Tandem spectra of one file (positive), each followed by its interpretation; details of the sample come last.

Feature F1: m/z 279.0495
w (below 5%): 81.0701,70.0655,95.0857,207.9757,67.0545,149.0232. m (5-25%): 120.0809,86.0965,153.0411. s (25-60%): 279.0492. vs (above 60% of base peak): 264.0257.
Ranked ion formulas (unconfirmed): C13H16BrN2+, score 0.32. Elutes at 203 s.

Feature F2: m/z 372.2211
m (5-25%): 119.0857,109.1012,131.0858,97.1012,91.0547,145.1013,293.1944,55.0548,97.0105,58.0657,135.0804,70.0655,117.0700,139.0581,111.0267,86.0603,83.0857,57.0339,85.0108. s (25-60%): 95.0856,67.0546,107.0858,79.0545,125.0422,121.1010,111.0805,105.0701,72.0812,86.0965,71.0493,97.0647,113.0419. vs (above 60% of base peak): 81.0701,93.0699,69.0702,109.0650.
Ranked ion formulas (unconfirmed): C19H34NO4S+, score 0.81. The first would be C19H33NO4S as [M+H]+. If C19H34NO4S+: fragment formulas: 293.1944 C18H29OS+, 139.0581 C8H11S+, 135.0804 C9H11O+, 125.0422 C7H9S+, 119.0857 C9H11+, 117.0700 C9H9+, 113.0419 C6H9S+, 111.0805 C7H11O+, 111.0267 C6H7S+, 109.1012 C8H13+, 109.0650 C7H9O+, 107.0858 C8H11+, 105.0701 C8H9+, 97.1012 C7H13+, 97.0647 C6H9O+, 97.0105 C5H5S+, 95.0856 C7H11+, 93.0699 C7H9+, 91.0547 C7H7+, 86.0965 C5H12N+, 86.0603 C4H8NO+, 85.0108 C4H5S+, 83.0857 C6H11+, 81.0701 C6H9+, 79.0545 C6H7+, 72.0812 C4H10N+, 71.0493 C4H7O+, 70.0655 C4H8N+, 69.0702 C5H9+, 67.0546 C5H7+, 58.0657 C3H8N+, 57.0339 C3H5O+, 55.0548 C4H7+. Elutes at 206 s.

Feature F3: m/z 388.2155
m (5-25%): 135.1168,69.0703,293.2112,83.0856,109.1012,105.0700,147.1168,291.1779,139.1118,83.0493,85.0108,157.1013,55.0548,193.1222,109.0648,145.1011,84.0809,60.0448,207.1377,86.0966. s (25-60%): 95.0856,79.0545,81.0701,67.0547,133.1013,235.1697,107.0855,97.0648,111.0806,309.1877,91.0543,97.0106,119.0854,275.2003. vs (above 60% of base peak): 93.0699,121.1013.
Best ion formula, uncertain: C19H34NO5S+. Estimated probability 0.52. Elutes at 211 s.
Peaks: 309.1877 C18H29O2S+ loss of CH5NO3; 293.2112 C18H29O3+ loss of CH5NO2S; 291.1779 C18H27OS+ loss of CH7NO4; 275.2003 C18H27O2+; 235.1697 C15H23O2+; 207.1377 C13H19O2+; 193.1222 C12H17O2+; 157.1013 C12H13+; 139.1118 C9H15O+; 119.0854 C9H11+; 111.0806 C7H11O+; 109.1012 C8H13+; 109.0648 C7H9O+; 107.0855 C8H11+; 105.0700 C8H9+; 97.0648 C6H9O+; 97.0106 C5H5S+; 95.0856 C7H11+; 93.0699 C7H9+; 91.0543 C7H7+; 86.0966 C5H12N+; 85.0108 C4H5S+; 84.0809 C5H10N+; 83.0856 C6H11+; 83.0493 C5H7O+; 81.0701 C6H9+; 79.0545 C6H7+; 69.0703 C5H9+; 67.0547 C5H7+; 60.0448 C2H6NO+; 55.0548 C4H7+

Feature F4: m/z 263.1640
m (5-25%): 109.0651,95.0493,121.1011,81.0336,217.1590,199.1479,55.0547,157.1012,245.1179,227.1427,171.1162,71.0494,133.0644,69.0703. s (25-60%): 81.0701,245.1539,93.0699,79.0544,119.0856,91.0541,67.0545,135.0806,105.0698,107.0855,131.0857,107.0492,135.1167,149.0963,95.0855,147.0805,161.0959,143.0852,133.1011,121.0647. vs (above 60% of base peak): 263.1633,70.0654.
Neutral losses: H2O to 245.1539, 2 H2O to 227.1427, CH2O2 to 217.1590, CH2O2 + H2O to 199.1479. Fragments with one fitting formula: 171.1162 C13H15+, 157.1012 C12H13+, 149.0963 C10H13O+, 143.0852 C11H11+, 135.0806 C9H11O+, 121.0647 C8H9O+, 119.0856 C9H11+, 109.0651 C7H9O+, 107.0855 C8H11+, 107.0492 C7H7O+, 105.0698 C8H9+, 95.0855 C7H11+, 95.0493 C6H7O+, 93.0699 C7H9+, 91.0541 C7H7+, 81.0701 C6H9+, 81.0336 C5H5O+, 79.0544 C6H7+, 71.0494 C4H7O+, 70.0654 C4H8N+, 69.0703 C5H9+, 67.0545 C5H7+, 55.0547 C4H7+. Possible markers: 91.0541 (benzyl or tropylium), 70.0654 (proline immonium). Elutes at 220 s.

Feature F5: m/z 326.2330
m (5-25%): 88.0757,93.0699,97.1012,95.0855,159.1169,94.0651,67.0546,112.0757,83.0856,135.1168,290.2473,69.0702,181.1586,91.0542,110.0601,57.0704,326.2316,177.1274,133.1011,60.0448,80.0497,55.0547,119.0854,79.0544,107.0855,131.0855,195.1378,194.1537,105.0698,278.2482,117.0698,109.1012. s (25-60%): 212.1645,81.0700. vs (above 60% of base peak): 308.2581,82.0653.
Best ion formula, uncertain: C18H32NO4+. Estimated probability 0.80. Elutes at 235 s.
Peaks: 326.2316 C18H32NO4+ (precursor); 212.1645 C12H22NO2+; 195.1378 C12H19O2+; 194.1537 C12H20NO+; 181.1586 C12H21O+; 177.1274 C12H17O+; 119.0854 C9H11+; 117.0698 C9H9+; 112.0757 C6H10NO+; 110.0601 C6H8NO+; 109.1012 C8H13+; 107.0855 C8H11+; 105.0698 C8H9+; 97.1012 C7H13+; 95.0855 C7H11+; 94.0651 C6H8N+; 93.0699 C7H9+; 91.0542 C7H7+; 88.0757 C4H10NO+; 83.0856 C6H11+; 82.0653 C5H8N+; 81.0700 C6H9+; 80.0497 C5H6N+; 79.0544 C6H7+; 69.0702 C5H9+; 67.0546 C5H7+; 60.0448 C2H6NO+; 57.0704 C4H9+; 55.0547 C4H7+

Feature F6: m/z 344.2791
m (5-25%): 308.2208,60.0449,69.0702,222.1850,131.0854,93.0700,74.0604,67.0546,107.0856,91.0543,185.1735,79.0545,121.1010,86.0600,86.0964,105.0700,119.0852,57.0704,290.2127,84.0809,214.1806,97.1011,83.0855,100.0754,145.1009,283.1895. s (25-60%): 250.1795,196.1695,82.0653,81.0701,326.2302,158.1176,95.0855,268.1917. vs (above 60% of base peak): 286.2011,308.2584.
Best ion formula, uncertain: C19H38NO4+. Estimated probability 0.78. Elutes at 236 s.
Peaks: 308.2584 C19H34NO2+ loss of 2 H2O; 286.2011 C15H28NO4+ loss of C4H10; 214.1806 C12H24NO2+; 196.1695 C12H22NO+; 158.1176 C8H16NO2+; 119.0852 C9H11+; 107.0856 C8H11+; 105.0700 C8H9+; 100.0754 C5H10NO+; 97.1011 C7H13+; 95.0855 C7H11+; 93.0700 C7H9+; 91.0543 C7H7+; 86.0964 C5H12N+; 86.0600 C4H8NO+; 84.0809 C5H10N+; 83.0855 C6H11+; 82.0653 C5H8N+; 81.0701 C6H9+; 79.0545 C6H7+; 74.0604 C3H8NO+; 69.0702 C5H9+; 67.0546 C5H7+; 60.0449 C2H6NO+; 57.0704 C4H9+

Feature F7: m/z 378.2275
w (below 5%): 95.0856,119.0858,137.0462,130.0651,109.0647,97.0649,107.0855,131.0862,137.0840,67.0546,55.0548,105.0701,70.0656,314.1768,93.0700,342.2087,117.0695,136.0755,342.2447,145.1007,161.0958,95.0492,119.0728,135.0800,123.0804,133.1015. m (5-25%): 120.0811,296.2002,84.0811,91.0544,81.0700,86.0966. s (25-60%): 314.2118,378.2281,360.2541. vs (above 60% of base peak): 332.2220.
Ion C21H32NO5+, likely [M+H]+ of C21H31NO5; structure open. Estimated probability 0.82. Elutes at 240 s.
Candidates for C21H31NO5 [M+H]+, with the chance of each: O=C(O)CCCCCCCCCCC(=O)NC(Cc1ccccc1)C(=O)O (in silico) (0.14); something else (0.86)
Peaks: 378.2281 C21H32NO5+ (precursor); 332.2220 C20H30NO3+ loss of CH2O2; 314.2118 C20H28NO2+ loss of CH2O2 + H2O; 296.2002 C20H26NO+ loss of CH6O4; 130.0651 C9H8N+; 120.0811 C8H10N+; 119.0858 C9H11+; 109.0647 C7H9O+; 107.0855 C8H11+; 97.0649 C6H9O+; 95.0856 C7H11+; 91.0544 C7H7+; 86.0966 C5H12N+; 84.0811 C5H10N+; 81.0700 C6H9+

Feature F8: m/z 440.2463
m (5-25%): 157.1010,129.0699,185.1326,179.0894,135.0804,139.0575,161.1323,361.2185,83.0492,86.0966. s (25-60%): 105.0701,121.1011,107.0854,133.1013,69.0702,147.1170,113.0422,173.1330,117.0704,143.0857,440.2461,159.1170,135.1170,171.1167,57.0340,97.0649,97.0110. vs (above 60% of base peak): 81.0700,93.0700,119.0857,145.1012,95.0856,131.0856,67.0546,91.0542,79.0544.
[M+H]+ of C23H37NO5S; a weak lead is LTE4, CCCCCC=CCC=CC=CC=CC(SCC(N)C(=O)O)C(O)CCCC(=O)O or something close to it. Estimated probability 0.57. Elutes at 244 s.
Peaks: 440.2461 C23H38NO5S+ (precursor); 361.2185 C22H33O2S+ loss of CH5NO3; 185.1326 C14H17+; 179.0894 C11H15S+; 173.1330 C13H17+; 171.1167 C13H15+; 161.1323 C12H17+; 157.1010 C12H13+; 143.0857 C11H11+; 139.0575 C8H11S+; 135.0804 C9H11O+; 129.0699 C10H9+; 119.0857 C9H11+; 117.0704 C9H9+; 113.0422 C6H9S+; 107.0854 C8H11+; 105.0701 C8H9+; 97.0649 C6H9O+; 97.0110 C5H5S+; 95.0856 C7H11+; 93.0700 C7H9+; 91.0542 C7H7+; 86.0966 C5H12N+; 83.0492 C5H7O+; 81.0700 C6H9+; 79.0544 C6H7+; 69.0702 C5H9+; 67.0546 C5H7+; 57.0340 C3H5O+

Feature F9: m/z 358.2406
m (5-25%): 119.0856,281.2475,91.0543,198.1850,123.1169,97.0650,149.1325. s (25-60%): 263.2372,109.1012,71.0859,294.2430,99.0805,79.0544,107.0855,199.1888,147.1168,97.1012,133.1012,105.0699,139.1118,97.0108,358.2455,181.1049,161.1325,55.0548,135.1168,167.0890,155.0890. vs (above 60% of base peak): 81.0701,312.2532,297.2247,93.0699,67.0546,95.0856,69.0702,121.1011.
Ranked ion formulas (unconfirmed): C19H36NO3S+, score 0.84. The first would be C19H35NO3S as [M+H]+. If C19H36NO3S+: assigned ions: 312.2532 C18H34NO3+, 297.2247 C18H33OS+, 294.2430 C18H32NO2+, 281.2475 C18H33O2+, 263.2372 C18H31O+, 198.1850 C12H24NO+, 181.1049 C11H17S+, 167.0890 C10H15S+, 161.1325 C12H17+, 155.0890 C9H15S+, 149.1325 C11H17+, 139.1118 C9H15O+, 123.1169 C9H15+, 119.0856 C9H11+, 109.1012 C8H13+, 107.0855 C8H11+, 105.0699 C8H9+, 99.0805 C6H11O+, 97.1012 C7H13+, 97.0650 C6H9O+, 97.0108 C5H5S+, 95.0856 C7H11+, 93.0699 C7H9+, 91.0543 C7H7+, 81.0701 C6H9+, 79.0544 C6H7+, 71.0859 C5H11+, 69.0702 C5H9+, 67.0546 C5H7+, 55.0548 C4H7+. Elutes at 248 s.

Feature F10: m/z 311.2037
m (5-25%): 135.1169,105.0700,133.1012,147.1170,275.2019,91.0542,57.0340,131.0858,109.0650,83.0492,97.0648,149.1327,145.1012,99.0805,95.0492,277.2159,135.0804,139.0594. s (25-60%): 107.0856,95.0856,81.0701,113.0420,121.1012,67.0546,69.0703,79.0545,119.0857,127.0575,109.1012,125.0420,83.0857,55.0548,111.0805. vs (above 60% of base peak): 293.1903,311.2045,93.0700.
Best ion formula, uncertain: C18H31O2S+. Estimated probability 0.61. Elutes at 248 s.
Peaks: 311.2045 C18H31O2S+ (precursor); 277.2159 C18H29O2+ loss of H2S; 149.1327 C11H17+; 135.0804 C9H11O+; 127.0575 C7H11S+; 125.0420 C7H9S+; 119.0857 C9H11+; 113.0420 C6H9S+; 111.0805 C7H11O+; 109.1012 C8H13+; 109.0650 C7H9O+; 107.0856 C8H11+; 105.0700 C8H9+; 99.0805 C6H11O+; 97.0648 C6H9O+; 95.0856 C7H11+; 95.0492 C6H7O+; 93.0700 C7H9+; 91.0542 C7H7+; 83.0857 C6H11+; 83.0492 C5H7O+; 81.0701 C6H9+; 79.0545 C6H7+; 69.0703 C5H9+; 67.0546 C5H7+; 57.0340 C3H5O+; 55.0548 C4H7+

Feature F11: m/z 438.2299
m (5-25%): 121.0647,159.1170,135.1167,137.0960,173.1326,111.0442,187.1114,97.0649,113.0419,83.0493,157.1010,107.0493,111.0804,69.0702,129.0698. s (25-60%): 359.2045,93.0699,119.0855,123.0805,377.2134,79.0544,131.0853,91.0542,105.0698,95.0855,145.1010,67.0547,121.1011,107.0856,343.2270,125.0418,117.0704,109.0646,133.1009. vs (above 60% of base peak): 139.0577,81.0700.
Ranked ion formulas (unconfirmed): C23H36NO5S+, score 0.34. Fragments with one fitting formula: 173.1326 C13H17+, 157.1010 C12H13+, 137.0960 C9H13O+, 129.0698 C10H9+, 123.0805 C8H11O+, 121.0647 C8H9O+, 119.0855 C9H11+, 117.0704 C9H9+, 111.0804 C7H11O+, 111.0442 C6H7O2+, 109.0646 C7H9O+, 107.0856 C8H11+, 107.0493 C7H7O+, 105.0698 C8H9+, 97.0649 C6H9O+, 95.0855 C7H11+, 93.0699 C7H9+, 91.0542 C7H7+, 83.0493 C5H7O+, 81.0700 C6H9+, 79.0544 C6H7+, 69.0702 C5H9+, 67.0547 C5H7+. Possible markers: 91.0542 (benzyl or tropylium). Elutes at 249 s.

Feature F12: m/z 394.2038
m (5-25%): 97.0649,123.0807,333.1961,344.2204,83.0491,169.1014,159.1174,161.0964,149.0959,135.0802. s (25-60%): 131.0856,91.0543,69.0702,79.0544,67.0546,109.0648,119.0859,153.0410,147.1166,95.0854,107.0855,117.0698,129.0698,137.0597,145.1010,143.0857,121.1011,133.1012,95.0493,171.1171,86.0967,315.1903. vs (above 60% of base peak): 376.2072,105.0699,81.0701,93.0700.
Fragments with one fitting formula: 171.1171 C13H15+, 169.1014 C13H13+, 149.0959 C10H13O+, 143.0857 C11H11+, 135.0802 C9H11O+, 129.0698 C10H9+, 123.0807 C8H11O+, 119.0859 C9H11+, 117.0698 C9H9+, 109.0648 C7H9O+, 107.0855 C8H11+, 105.0699 C8H9+, 97.0649 C6H9O+, 95.0854 C7H11+, 95.0493 C6H7O+, 93.0700 C7H9+, 91.0543 C7H7+, 86.0967 C5H12N+, 83.0491 C5H7O+, 81.0701 C6H9+, 79.0544 C6H7+, 69.0702 C5H9+, 67.0546 C5H7+. Possible markers: 91.0543 (benzyl or tropylium), 86.0967 (leucine or isoleucine immonium). Elutes at 253 s.

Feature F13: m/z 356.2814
w (below 5%): 135.1166,139.1117,109.1012. m (5-25%): 81.0701,156.1383,95.0856,128.1070,145.1011,242.1754,142.1227,107.0855,93.0699,131.0856,67.0546,58.0656,121.1013,229.1953,105.0700,119.0856,69.0702,279.2318,111.0440,83.0857,55.0548,159.1169,133.1012,101.0597,79.0544,147.1171,149.0960,83.0491,161.1326,91.0543,293.2101. s (25-60%): 338.2691. vs (above 60% of base peak): 356.2779.
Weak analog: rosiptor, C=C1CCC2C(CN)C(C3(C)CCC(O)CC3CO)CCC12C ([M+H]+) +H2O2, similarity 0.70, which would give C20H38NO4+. Fragments with one fitting formula: 156.1383 C9H18NO+, 149.0960 C10H13O+, 142.1227 C8H16NO+, 139.1117 C9H15O+, 128.1070 C7H14NO+, 119.0856 C9H11+, 111.0440 C6H7O2+, 109.1012 C8H13+, 107.0855 C8H11+, 105.0700 C8H9+, 101.0597 C5H9O2+, 95.0856 C7H11+, 93.0699 C7H9+, 91.0543 C7H7+, 83.0857 C6H11+, 83.0491 C5H7O+, 81.0701 C6H9+, 79.0544 C6H7+, 69.0702 C5H9+, 67.0546 C5H7+, 58.0656 C3H8N+, 55.0548 C4H7+. Elutes at 264 s.

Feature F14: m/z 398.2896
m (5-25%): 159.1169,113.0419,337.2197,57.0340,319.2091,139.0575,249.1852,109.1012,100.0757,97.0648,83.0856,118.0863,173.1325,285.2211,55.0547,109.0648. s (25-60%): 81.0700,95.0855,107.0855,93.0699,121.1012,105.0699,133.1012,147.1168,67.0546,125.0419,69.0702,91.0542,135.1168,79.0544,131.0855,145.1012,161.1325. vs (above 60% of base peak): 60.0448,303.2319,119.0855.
Best ion formula, uncertain: C22H40NO5+. Estimated probability 0.67. Elutes at 269 s.
Peaks: 303.2319 C20H31O2+ loss of C2H9NO3; 285.2211 C20H29O+; 249.1852 C16H25O2+; 173.1325 C13H17+; 161.1325 C12H17+; 119.0855 C9H11+; 118.0863 C5H12NO2+; 109.1012 C8H13+; 109.0648 C7H9O+; 107.0855 C8H11+; 105.0699 C8H9+; 100.0757 C5H10NO+; 97.0648 C6H9O+; 95.0855 C7H11+; 93.0699 C7H9+; 91.0542 C7H7+; 83.0856 C6H11+; 81.0700 C6H9+; 79.0544 C6H7+; 69.0702 C5H9+; 67.0546 C5H7+; 60.0448 C2H6NO+; 57.0340 C3H5O+; 55.0547 C4H7+

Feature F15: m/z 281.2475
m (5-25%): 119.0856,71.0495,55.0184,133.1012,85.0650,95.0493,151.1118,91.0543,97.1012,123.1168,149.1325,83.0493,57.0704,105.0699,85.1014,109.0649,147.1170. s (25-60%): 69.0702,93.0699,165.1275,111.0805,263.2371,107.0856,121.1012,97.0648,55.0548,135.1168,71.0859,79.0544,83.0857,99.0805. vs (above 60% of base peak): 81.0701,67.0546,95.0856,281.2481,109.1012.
A weak lead: FA 18:1;O, C18H34O3, [M+H-H2O]+. Estimated probability 0.55. Elutes at 270 s.
Peaks: 281.2481 C18H33O2+ (precursor); 263.2371 C18H31O+ loss of H2O; 165.1275 C11H17O+; 151.1118 C10H15O+; 149.1325 C11H17+; 123.1168 C9H15+; 119.0856 C9H11+; 111.0805 C7H11O+; 109.1012 C8H13+; 109.0649 C7H9O+; 107.0856 C8H11+; 105.0699 C8H9+; 99.0805 C6H11O+; 97.1012 C7H13+; 97.0648 C6H9O+; 95.0856 C7H11+; 95.0493 C6H7O+; 93.0699 C7H9+; 91.0543 C7H7+; 85.1014 C6H13+; 85.0650 C5H9O+; 83.0857 C6H11+; 83.0493 C5H7O+; 81.0701 C6H9+; 79.0544 C6H7+; 71.0859 C5H11+; 71.0495 C4H7O+; 69.0702 C5H9+; 67.0546 C5H7+; 57.0704 C4H9+; 55.0548 C4H7+; 55.0184 C3H3O+

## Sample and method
Source given for the study: environmental samples
Instrument: Q Exactive
Sample: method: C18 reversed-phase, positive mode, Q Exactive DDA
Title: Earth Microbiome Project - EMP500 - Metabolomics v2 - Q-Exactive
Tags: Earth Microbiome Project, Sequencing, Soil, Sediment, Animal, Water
